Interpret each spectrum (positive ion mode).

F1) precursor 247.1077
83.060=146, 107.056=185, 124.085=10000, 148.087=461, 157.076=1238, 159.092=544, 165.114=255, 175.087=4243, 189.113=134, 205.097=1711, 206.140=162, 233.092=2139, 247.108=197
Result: Tentative composition C13H15N2O3+. This spectrum alone may not be enough to confirm it. It comes off at 14.5 min.

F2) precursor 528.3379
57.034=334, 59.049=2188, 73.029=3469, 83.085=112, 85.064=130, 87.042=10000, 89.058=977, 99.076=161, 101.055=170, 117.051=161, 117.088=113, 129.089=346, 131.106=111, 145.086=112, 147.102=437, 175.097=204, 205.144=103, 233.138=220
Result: Likely formula C24H46O11 ([M+NH4]+, ion C24H50NO11+). Much of the strong signal is not assigned to this ion. It comes off at 14.5 min.

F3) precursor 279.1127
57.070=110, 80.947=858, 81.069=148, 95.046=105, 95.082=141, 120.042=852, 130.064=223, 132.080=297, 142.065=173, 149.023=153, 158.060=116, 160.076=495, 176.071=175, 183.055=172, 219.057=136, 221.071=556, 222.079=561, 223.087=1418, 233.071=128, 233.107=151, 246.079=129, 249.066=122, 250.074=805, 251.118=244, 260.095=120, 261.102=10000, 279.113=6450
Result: Likely formula C17H14N2O2 ([M+H]+, ion C17H15N2O2+). (p = 0.86). It comes off at 14.5 min.
Chance of each structure for C17H14N2O2 [M+H]+: CCC1(O)c2ccccc2-n2c1nc1ccccc1c2=O (in silico): 0.12 | not listed: 0.88
Peak formulas, by exact mass: 160.076 = C10H10NO+ | 221.071 = C14H9N2O+ | 223.087 = C14H11N2O+ | 261.102 = C17H13N2O+ | 279.113 = precursor

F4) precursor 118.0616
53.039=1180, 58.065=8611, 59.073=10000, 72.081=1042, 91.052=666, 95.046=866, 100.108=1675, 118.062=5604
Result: Tentative composition C3H8N3O2+. This spectrum alone may not be enough to confirm it. It comes off at 14.5 min.

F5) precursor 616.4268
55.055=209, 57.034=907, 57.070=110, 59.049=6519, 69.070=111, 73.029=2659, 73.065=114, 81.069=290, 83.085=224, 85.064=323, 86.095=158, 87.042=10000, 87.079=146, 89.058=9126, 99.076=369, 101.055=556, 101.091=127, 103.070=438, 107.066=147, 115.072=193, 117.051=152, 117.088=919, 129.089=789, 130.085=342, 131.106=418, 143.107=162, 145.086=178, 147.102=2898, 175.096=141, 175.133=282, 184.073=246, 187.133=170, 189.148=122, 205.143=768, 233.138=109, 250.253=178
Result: Tentative composition C29H62NO12+. This spectrum alone may not be enough to confirm it. Much of the strong signal is not assigned to this ion. It comes off at 14.5 min.

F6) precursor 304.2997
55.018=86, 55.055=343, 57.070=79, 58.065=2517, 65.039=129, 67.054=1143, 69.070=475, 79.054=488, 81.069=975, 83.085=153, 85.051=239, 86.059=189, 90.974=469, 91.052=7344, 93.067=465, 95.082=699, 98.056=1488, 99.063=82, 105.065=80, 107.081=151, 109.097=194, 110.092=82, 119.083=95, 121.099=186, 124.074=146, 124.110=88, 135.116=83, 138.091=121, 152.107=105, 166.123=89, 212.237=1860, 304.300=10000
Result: Tentative composition C21H38N+. This spectrum alone may not be enough to confirm it. It comes off at 14.6 min.

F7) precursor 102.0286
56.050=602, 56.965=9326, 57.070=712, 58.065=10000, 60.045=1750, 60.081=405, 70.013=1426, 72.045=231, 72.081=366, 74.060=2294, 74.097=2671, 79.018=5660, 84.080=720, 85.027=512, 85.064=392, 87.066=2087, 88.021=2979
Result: Unassigned. It comes off at 14.5 min.

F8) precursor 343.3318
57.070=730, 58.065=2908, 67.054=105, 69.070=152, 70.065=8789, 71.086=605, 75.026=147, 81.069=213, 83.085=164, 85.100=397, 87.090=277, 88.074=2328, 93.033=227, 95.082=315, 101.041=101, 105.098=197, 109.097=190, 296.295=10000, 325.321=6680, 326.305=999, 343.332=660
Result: Likely formula C20H42N2O2 ([M+H]+, ion C20H43N2O2+). It comes off at 14.5 min.

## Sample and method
Sample origin: Caenorhabditis elegans
MS platform: Q Exactive HF
Sample metadata: method: positive ion mode; material: spent medium (exo-metabolome); genotype: cest-33 mutant
Data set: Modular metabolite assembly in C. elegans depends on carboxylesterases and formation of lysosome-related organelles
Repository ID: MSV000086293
